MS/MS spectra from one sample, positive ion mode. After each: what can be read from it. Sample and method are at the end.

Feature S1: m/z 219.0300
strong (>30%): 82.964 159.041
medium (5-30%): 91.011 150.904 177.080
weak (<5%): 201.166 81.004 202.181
Reads as inorganic or metal-containing ion. This scan alone may not settle the call. (p = 0.78). Eluted at 107 s.

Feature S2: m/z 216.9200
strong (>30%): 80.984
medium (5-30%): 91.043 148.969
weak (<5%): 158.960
Reads as inorganic or metal-containing ion. This scan alone may not settle the call. (p = 0.78). Eluted at 108 s.

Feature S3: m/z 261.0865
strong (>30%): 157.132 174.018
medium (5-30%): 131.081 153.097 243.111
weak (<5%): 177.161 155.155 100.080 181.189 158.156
Tentative composition C8H18N2NaO4S+. Eluted at 109 s.

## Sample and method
Organism: Homo sapiens
Mass spectrometer: LTQ Orbitrap Velos (Thermo Scientific)
Material: maternal plasma
Dataset: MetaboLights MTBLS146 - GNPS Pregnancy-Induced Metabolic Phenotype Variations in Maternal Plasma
